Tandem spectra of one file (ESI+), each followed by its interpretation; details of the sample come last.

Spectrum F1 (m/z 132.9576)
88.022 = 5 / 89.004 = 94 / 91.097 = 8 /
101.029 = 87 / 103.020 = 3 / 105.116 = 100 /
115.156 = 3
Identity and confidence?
Likely inorganic or metal-containing ion. This scan alone may not settle the call. (p = 0.68). Elutes at 10.8 min.

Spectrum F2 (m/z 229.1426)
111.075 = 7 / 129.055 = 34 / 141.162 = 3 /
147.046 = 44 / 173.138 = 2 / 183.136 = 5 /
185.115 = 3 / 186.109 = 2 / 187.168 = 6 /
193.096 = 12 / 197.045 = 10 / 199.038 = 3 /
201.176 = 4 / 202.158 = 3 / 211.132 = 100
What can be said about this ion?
Tentative composition C12H21O4+. This scan alone may not settle the call. (p = 0.72). Elutes at 10.8 min.
Assigned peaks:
- 129.055 C6H9O3+ (C6H12O lost)
- 211.132 C12H19O3+ (H2O lost)

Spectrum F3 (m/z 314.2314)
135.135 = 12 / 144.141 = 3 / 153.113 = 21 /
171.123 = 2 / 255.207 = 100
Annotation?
Tentative composition C17H32NO4+. This scan alone may not settle the call. Much of the strong signal is not assigned to this ion. Elutes at 10.8 min.

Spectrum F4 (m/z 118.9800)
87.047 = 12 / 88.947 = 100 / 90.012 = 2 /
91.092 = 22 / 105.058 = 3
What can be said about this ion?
Likely inorganic or metal-containing ion. This scan alone may not settle the call. (p = 0.78). Elutes at 10.8 min.

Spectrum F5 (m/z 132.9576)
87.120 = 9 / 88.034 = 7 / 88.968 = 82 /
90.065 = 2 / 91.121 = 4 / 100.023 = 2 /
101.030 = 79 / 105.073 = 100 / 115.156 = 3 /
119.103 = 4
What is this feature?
Likely inorganic or metal-containing ion. This scan alone may not settle the call. (p = 0.72). Elutes at 10.8 min.

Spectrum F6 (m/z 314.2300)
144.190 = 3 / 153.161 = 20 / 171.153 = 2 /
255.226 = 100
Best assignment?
Tentative composition C17H32NO4+. This scan alone may not settle the call. Much of the strong signal is not assigned to this ion. Elutes at 10.8 min.

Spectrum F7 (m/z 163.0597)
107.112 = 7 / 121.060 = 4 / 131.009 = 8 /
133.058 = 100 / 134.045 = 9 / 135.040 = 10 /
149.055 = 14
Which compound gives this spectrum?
Tentative composition C6H11O5+. This scan alone may not settle the call. Much of the strong signal is not assigned to this ion. Elutes at 10.8 min.

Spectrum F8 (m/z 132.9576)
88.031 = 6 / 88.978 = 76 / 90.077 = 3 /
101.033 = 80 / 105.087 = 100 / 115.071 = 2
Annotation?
Likely inorganic or metal-containing ion. This scan alone may not settle the call. (p = 0.71). Elutes at 10.8 min.

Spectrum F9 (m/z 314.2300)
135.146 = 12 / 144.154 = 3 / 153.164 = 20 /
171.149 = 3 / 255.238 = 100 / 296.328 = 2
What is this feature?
Tentative composition C17H32NO4+. This scan alone may not settle the call. Much of the strong signal is not assigned to this ion. Elutes at 10.8 min.

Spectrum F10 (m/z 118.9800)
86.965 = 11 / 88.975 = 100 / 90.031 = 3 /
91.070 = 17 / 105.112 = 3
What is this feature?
Likely inorganic or metal-containing ion. (p = 0.65). Elutes at 10.8 min.

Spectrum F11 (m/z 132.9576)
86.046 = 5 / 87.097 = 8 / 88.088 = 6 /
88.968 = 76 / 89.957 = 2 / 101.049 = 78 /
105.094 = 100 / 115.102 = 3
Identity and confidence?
Likely inorganic or metal-containing ion. This scan alone may not settle the call. (p = 0.67). Elutes at 10.8 min.

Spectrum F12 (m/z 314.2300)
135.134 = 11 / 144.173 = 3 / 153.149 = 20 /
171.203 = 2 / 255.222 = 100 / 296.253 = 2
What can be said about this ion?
Tentative composition C17H32NO4+. This scan alone may not settle the call. (p = 0.72). Elutes at 10.8 min.

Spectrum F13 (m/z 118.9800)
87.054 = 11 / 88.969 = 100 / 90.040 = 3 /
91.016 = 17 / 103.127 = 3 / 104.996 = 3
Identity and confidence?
Likely inorganic or metal-containing ion. This scan alone may not settle the call. (p = 0.78). Elutes at 10.8 min.

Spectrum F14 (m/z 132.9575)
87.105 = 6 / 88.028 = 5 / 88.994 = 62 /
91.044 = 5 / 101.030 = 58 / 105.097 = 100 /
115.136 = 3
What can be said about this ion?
Likely inorganic or metal-containing ion. This scan alone may not settle the call. (p = 0.69). Elutes at 10.8 min.

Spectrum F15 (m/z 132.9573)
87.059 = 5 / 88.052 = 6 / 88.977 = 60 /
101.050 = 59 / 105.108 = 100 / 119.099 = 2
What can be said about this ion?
Likely inorganic or metal-containing ion. This scan alone may not settle the call. (p = 0.62). Elutes at 10.8 min.

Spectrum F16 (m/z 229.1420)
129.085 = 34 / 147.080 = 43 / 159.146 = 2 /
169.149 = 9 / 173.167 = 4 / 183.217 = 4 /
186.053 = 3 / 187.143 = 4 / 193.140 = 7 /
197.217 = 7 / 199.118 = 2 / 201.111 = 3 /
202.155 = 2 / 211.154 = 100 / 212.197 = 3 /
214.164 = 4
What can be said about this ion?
Tentative composition C12H21O4+. This scan alone may not settle the call. Much of the strong signal is not assigned to this ion. Elutes at 10.8 min.

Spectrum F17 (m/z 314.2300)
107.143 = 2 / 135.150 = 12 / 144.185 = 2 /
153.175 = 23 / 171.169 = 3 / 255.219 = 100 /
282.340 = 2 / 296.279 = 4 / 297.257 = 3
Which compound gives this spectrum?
Tentative composition C17H32NO4+. This scan alone may not settle the call. (p = 0.71). Elutes at 10.8 min.

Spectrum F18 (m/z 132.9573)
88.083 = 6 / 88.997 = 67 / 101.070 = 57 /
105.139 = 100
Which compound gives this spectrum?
Likely inorganic or metal-containing ion. This scan alone may not settle the call. (p = 0.55). Elutes at 10.8 min.

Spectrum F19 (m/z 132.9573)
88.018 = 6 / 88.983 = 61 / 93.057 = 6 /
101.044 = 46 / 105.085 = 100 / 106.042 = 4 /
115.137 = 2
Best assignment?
Likely inorganic or metal-containing ion. This scan alone may not settle the call. (p = 0.51). Elutes at 10.9 min.

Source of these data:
Source: Homo sapiens
Acquired on: LTQ Orbitrap Velos (Thermo Scientific)
Preparation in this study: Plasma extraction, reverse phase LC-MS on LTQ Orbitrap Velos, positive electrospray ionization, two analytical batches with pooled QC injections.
Sample metadata: material: maternal plasma
Study: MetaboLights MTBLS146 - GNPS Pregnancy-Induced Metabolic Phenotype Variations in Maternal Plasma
